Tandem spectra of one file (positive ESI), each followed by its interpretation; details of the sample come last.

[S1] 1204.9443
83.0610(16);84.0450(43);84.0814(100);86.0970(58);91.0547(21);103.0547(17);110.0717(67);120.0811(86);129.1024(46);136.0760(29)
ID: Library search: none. No confident formula. Fragments with one fitting formula: 120.0811 C8H10N+, 110.0717 C5H8N3+, 103.0547 C8H7+, 91.0547 C7H7+, 86.0970 C5H12N+, 84.0814 C5H10N+, 84.0450 C4H6NO+, 83.0610 C4H7N2+. Commonly read as 120.0811 (phenylalanine immonium), 110.0717 (histidine immonium), 91.0547 (benzyl or tropylium), though other structures fit. Retention 5.9 min.

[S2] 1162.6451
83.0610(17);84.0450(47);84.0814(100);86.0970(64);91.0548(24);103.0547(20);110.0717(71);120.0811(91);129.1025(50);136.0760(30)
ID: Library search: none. No confident formula. Fragments with one fitting formula: 120.0811 C8H10N+, 110.0717 C5H8N3+, 103.0547 C8H7+, 91.0548 C7H7+, 86.0970 C5H12N+, 84.0814 C5H10N+, 84.0450 C4H6NO+, 83.0610 C4H7N2+. Commonly read as 120.0811 (phenylalanine immonium), 110.0717 (histidine immonium), 91.0548 (benzyl or tropylium), though other structures fit. Retention 6.0 min.

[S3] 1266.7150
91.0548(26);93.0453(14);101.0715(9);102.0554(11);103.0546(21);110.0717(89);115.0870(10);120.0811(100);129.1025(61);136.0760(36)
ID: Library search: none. No confident formula. Fragments with one fitting formula: 120.0811 C8H10N+, 115.0870 C5H11N2O+, 110.0717 C5H8N3+, 103.0546 C8H7+, 102.0554 C4H8NO2+, 101.0715 C4H9N2O+, 93.0453 C5H5N2+, 91.0548 C7H7+. Commonly read as 120.0811 (phenylalanine immonium), 110.0717 (histidine immonium), 91.0548 (benzyl or tropylium), though other structures fit. Retention 6.0 min.

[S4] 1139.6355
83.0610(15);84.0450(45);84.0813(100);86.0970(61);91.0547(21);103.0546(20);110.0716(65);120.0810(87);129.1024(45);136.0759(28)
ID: Best ion formula, uncertain: C55H87N12O14+. Estimated probability 0.58. Retention 5.9 min.
Peaks: 136.0759 C8H10NO+; 129.1024 C6H13N2O+; 120.0810 C8H10N+; 110.0716 C5H8N3+; 103.0546 C8H7+; 91.0547 C7H7+; 86.0970 C5H12N+; 84.0813 C5H10N+; 84.0450 C4H6NO+; 83.0610 C4H7N2+

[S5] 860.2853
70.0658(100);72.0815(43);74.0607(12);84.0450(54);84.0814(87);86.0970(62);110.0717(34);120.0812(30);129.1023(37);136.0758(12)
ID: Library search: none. No confident formula. Fragments with one fitting formula: 120.0812 C8H10N+, 110.0717 C5H8N3+, 86.0970 C5H12N+, 84.0814 C5H10N+, 84.0450 C4H6NO+, 74.0607 C3H8NO+, 72.0815 C4H10N+, 70.0658 C4H8N+. Commonly read as 120.0812 (phenylalanine immonium), 110.0717 (histidine immonium), 84.0814 (lysine or pipecolate immonium), though other structures fit. Retention 5.9 min.

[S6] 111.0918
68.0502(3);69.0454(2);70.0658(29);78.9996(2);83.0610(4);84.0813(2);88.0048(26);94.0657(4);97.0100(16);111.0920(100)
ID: Ion formula C6H11N2+; adduct and structure open. Retention 5.3 min.

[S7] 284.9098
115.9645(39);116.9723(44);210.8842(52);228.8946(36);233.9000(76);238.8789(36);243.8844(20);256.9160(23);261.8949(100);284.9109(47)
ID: Reads as inorganic or metal-containing ion. Estimated probability 0.80. Retention 5.7 min.

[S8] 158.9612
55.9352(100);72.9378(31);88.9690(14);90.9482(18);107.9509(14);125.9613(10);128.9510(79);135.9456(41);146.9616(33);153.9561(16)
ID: Reads as inorganic or metal-containing ion. Estimated probability 0.80. Retention 7.5 min.

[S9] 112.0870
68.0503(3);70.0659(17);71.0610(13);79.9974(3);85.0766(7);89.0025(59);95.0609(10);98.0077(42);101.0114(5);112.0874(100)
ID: C5H10N3+; most likely C5H9N3 as [M+H]+. No structure assigned. Retention 4.8 min.

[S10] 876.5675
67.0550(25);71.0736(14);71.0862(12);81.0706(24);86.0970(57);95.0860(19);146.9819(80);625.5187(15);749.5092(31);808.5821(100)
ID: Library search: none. No confident formula. Fragments with one fitting formula: 95.0860 C7H11+, 86.0970 C5H12N+, 81.0706 C6H9+, 71.0862 C5H11+, 67.0550 C5H7+. Retention 5.5 min.

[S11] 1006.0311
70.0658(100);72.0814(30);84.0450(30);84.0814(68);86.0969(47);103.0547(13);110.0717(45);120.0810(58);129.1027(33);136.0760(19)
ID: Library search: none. No confident formula. Fragments with one fitting formula: 129.1027 C6H13N2O+, 120.0810 C8H10N+, 110.0717 C5H8N3+, 103.0547 C8H7+, 86.0969 C5H12N+, 84.0814 C5H10N+, 84.0450 C4H6NO+, 72.0814 C4H10N+, 70.0658 C4H8N+. Commonly read as 120.0810 (phenylalanine immonium), 110.0717 (histidine immonium), 86.0969 (leucine or isoleucine immonium), though other structures fit. Retention 6.1 min.

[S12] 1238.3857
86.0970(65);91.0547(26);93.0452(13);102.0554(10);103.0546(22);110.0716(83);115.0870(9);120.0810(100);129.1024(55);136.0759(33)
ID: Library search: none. No confident formula. Fragments with one fitting formula: 120.0810 C8H10N+, 115.0870 C5H11N2O+, 110.0716 C5H8N3+, 103.0546 C8H7+, 102.0554 C4H8NO2+, 93.0452 C5H5N2+, 91.0547 C7H7+, 86.0970 C5H12N+. Commonly read as 120.0810 (phenylalanine immonium), 110.0716 (histidine immonium), 91.0547 (benzyl or tropylium), though other structures fit. Retention 6.0 min.

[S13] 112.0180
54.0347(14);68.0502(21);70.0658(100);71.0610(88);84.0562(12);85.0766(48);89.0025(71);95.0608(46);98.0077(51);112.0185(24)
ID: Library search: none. No confident formula. Retention 5.3 min.

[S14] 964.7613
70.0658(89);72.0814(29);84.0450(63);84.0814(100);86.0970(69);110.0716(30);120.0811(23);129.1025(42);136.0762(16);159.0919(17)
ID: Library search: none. No confident formula. Fragments with one fitting formula: 159.0919 C10H11N2+, 136.0762 C8H10NO+, 120.0811 C8H10N+, 110.0716 C5H8N3+, 86.0970 C5H12N+, 84.0814 C5H10N+, 84.0450 C4H6NO+, 72.0814 C4H10N+, 70.0658 C4H8N+. Commonly read as 159.0919 (tryptophan immonium), 136.0762 (tyrosine immonium), 120.0811 (phenylalanine immonium), though other structures fit. Retention 5.9 min.

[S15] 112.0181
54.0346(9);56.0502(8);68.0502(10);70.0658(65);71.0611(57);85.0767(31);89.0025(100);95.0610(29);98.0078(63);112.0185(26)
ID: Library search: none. No confident formula. Retention 4.8 min.

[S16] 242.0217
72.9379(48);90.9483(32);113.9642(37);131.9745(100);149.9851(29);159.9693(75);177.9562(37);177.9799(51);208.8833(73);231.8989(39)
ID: Reads as inorganic or metal-containing ion. Estimated probability 0.80. Retention 6.4 min.

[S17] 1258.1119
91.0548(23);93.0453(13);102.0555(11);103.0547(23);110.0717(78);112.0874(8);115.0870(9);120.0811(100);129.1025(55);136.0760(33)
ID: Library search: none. No confident formula. Fragments with one fitting formula: 120.0811 C8H10N+, 115.0870 C5H11N2O+, 112.0874 C5H10N3+, 110.0717 C5H8N3+, 103.0547 C8H7+, 102.0555 C4H8NO2+, 93.0453 C5H5N2+, 91.0548 C7H7+. Commonly read as 120.0811 (phenylalanine immonium), 110.0717 (histidine immonium), 91.0548 (benzyl or tropylium), though other structures fit. Retention 5.9 min.

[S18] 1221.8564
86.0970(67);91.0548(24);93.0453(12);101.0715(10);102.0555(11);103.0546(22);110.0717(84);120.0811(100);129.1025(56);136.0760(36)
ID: Best ion formula, uncertain: C61H113N12O13+. Estimated probability 0.56. Retention 6.0 min.
Peaks: 136.0760 C8H10NO+; 129.1025 C6H13N2O+; 120.0811 C8H10N+; 110.0717 C5H8N3+; 103.0546 C8H7+; 102.0555 C4H8NO2+; 101.0715 C4H9N2O+; 93.0453 C5H5N2+; 91.0548 C7H7+; 86.0970 C5H12N+

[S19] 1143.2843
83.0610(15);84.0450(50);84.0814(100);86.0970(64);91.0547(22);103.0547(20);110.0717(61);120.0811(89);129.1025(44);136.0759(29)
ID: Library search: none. No confident formula. Fragments with one fitting formula: 120.0811 C8H10N+, 110.0717 C5H8N3+, 103.0547 C8H7+, 91.0547 C7H7+, 86.0970 C5H12N+, 84.0814 C5H10N+, 84.0450 C4H6NO+, 83.0610 C4H7N2+. Commonly read as 120.0811 (phenylalanine immonium), 110.0717 (histidine immonium), 91.0547 (benzyl or tropylium), though other structures fit. Retention 5.9 min.

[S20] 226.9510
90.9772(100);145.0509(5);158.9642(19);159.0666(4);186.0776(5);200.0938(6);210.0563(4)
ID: Likely salt cluster ion: C3HO4F3Na3+. This scan alone may not settle the call. Estimated probability 0.95. Retention 5.2 min.

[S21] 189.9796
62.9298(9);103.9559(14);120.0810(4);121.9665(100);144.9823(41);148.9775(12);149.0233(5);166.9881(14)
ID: Reads as inorganic or metal-containing ion. Estimated probability 0.80. Retention 5.9 min.

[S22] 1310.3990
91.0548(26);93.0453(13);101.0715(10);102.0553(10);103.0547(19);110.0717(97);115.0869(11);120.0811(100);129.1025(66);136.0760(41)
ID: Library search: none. No confident formula. Fragments with one fitting formula: 120.0811 C8H10N+, 115.0869 C5H11N2O+, 110.0717 C5H8N3+, 103.0547 C8H7+, 102.0553 C4H8NO2+, 101.0715 C4H9N2O+, 93.0453 C5H5N2+, 91.0548 C7H7+. Commonly read as 120.0811 (phenylalanine immonium), 110.0717 (histidine immonium), 91.0548 (benzyl or tropylium), though other structures fit. Retention 5.9 min.

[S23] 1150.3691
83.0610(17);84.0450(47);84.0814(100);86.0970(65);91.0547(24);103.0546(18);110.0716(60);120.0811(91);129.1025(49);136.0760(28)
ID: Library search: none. No confident formula. Fragments with one fitting formula: 120.0811 C8H10N+, 110.0716 C5H8N3+, 103.0546 C8H7+, 91.0547 C7H7+, 86.0970 C5H12N+, 84.0814 C5H10N+, 84.0450 C4H6NO+, 83.0610 C4H7N2+. Commonly read as 120.0811 (phenylalanine immonium), 110.0716 (histidine immonium), 91.0547 (benzyl or tropylium), though other structures fit. Retention 5.8 min.

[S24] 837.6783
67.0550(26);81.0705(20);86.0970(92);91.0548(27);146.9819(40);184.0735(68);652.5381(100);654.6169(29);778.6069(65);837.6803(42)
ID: Best ion formula, uncertain: C47H95N2NaO6P+. This ion alone may not settle the call. Estimated probability 0.79. Retention 5.6 min.
Peaks: 837.6803 C47H95N2NaO6P+ precursor; 654.6169 C42H81NNaO2+; 146.9819 C2H5NaO4P+; 91.0548 C7H7+; 86.0970 C5H12N+; 81.0705 C6H9+; 67.0550 C5H7+

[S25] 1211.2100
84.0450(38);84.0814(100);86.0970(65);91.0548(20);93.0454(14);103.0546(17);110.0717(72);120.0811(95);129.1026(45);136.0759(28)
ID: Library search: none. No confident formula. Fragments with one fitting formula: 120.0811 C8H10N+, 110.0717 C5H8N3+, 103.0546 C8H7+, 93.0454 C5H5N2+, 91.0548 C7H7+, 86.0970 C5H12N+, 84.0814 C5H10N+, 84.0450 C4H6NO+. Commonly read as 120.0811 (phenylalanine immonium), 110.0717 (histidine immonium), 91.0548 (benzyl or tropylium), though other structures fit. Retention 6.1 min.

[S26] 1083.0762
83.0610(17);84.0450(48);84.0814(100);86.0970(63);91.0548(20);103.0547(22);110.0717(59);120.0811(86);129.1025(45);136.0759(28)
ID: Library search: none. No confident formula. Fragments with one fitting formula: 120.0811 C8H10N+, 110.0717 C5H8N3+, 103.0547 C8H7+, 91.0548 C7H7+, 86.0970 C5H12N+, 84.0814 C5H10N+, 84.0450 C4H6NO+, 83.0610 C4H7N2+. Commonly read as 120.0811 (phenylalanine immonium), 110.0717 (histidine immonium), 91.0548 (benzyl or tropylium), though other structures fit. Retention 6.0 min.

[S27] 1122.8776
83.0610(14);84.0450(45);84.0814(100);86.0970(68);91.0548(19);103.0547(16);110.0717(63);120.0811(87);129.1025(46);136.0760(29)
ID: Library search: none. No confident formula. Fragments with one fitting formula: 120.0811 C8H10N+, 110.0717 C5H8N3+, 103.0547 C8H7+, 91.0548 C7H7+, 86.0970 C5H12N+, 84.0814 C5H10N+, 84.0450 C4H6NO+, 83.0610 C4H7N2+. Commonly read as 120.0811 (phenylalanine immonium), 110.0717 (histidine immonium), 91.0548 (benzyl or tropylium), though other structures fit. Retention 5.9 min.

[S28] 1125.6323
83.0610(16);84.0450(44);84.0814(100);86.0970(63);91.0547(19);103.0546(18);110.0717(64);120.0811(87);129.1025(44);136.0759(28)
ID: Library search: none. No confident formula. Fragments with one fitting formula: 120.0811 C8H10N+, 110.0717 C5H8N3+, 103.0546 C8H7+, 91.0547 C7H7+, 86.0970 C5H12N+, 84.0814 C5H10N+, 84.0450 C4H6NO+, 83.0610 C4H7N2+. Commonly read as 120.0811 (phenylalanine immonium), 110.0717 (histidine immonium), 91.0547 (benzyl or tropylium), though other structures fit. Retention 5.9 min.

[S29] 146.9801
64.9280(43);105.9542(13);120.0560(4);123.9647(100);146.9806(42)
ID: Likely magnesium adduct ion: MgC2H4N2O2Cl+. Estimated probability 0.69. Retention 4.4 min.

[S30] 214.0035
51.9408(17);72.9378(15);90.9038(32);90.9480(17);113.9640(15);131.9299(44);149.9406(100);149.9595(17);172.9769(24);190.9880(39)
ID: Reads as inorganic or metal-containing ion. Estimated probability 0.80. Retention 6.8 min.

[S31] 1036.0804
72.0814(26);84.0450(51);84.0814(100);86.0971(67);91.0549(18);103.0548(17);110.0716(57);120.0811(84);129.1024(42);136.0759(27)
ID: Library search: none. No confident formula. Fragments with one fitting formula: 120.0811 C8H10N+, 110.0716 C5H8N3+, 103.0548 C8H7+, 91.0549 C7H7+, 86.0971 C5H12N+, 84.0814 C5H10N+, 84.0450 C4H6NO+, 72.0814 C4H10N+. Commonly read as 120.0811 (phenylalanine immonium), 110.0716 (histidine immonium), 91.0549 (benzyl or tropylium), though other structures fit. Retention 6.1 min.

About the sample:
Organism: Mus musculus
Mass spectrometer: Q Exactive Plus
Study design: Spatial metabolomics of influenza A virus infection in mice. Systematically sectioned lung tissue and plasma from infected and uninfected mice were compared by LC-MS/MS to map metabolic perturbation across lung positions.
This injection: extract: methanol-water then dichloromethane-methanol; health: influenza; latitude and longitude as deposited: 35.19 N, 97.44 W; method: C8 reverse phase, positive polarity, ddMS2, Q Exactive Plus; material: plasma; treatment: influenza A virus infection
Data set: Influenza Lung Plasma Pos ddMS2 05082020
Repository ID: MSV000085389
